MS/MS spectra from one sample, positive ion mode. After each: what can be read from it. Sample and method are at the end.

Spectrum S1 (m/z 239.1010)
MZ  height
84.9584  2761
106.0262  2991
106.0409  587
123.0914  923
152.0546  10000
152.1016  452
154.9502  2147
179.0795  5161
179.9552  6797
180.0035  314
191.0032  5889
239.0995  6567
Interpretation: Precursor loses C2H4O2 to 179.0795. Low-mass fragments fit 123.0914 C7H11N2+. RT 194 s.

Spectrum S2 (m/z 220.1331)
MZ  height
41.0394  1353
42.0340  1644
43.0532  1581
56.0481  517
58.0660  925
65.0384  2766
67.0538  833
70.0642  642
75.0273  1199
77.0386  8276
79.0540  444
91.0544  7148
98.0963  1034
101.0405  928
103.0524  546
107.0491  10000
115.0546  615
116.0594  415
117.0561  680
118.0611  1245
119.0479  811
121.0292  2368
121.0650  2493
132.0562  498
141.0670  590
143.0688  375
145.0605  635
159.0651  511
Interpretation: C13H18NO2+; most likely C13H17NO2 as [M+H]+. No structure assigned. RT 206 s.
Assigned peaks: 41.0394 C3H5+ | 42.0340 C2H4N+ | 43.0532 C3H7+ | 65.0384 C5H5+ | 67.0538 C5H7+ | 70.0642 C4H8N+ | 77.0386 C6H5+ | 79.0540 C6H7+ | 91.0544 C7H7+ | 98.0963 C6H12N+ | 107.0491 C7H7O+ | 115.0546 C9H7+ | 119.0479 C8H7O+ | 121.0650 C8H9O+ loss of C5H9NO

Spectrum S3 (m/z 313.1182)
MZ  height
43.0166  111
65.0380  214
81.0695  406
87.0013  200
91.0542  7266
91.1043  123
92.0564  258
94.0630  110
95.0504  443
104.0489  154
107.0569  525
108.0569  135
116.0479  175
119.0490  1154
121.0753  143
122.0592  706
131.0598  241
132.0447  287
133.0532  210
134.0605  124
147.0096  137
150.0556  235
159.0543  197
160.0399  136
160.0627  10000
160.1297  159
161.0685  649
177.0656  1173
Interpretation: Ranked ion formulas (unconfirmed): C17H17N2O4+ 0.83. The first would be C17H16N2O4 as [M+H]+. Assuming C17H17N2O4+: fragments: 177.0656 C9H9N2O2+, 122.0592 C7H8NO+, 119.0490 C8H7O+, 91.0542 C7H7+, 81.0695 C6H9+. RT 208 s.

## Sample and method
Sample origin: Aspergillus section Flavi
Mass spectrometer: Agilent Quadrupole Time-of-Flight LC/MS
Material: agar culture plugs
Time: 7 days
Extract: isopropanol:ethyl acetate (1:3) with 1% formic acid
Medium: Czapek yeast agar (CYA)
Project: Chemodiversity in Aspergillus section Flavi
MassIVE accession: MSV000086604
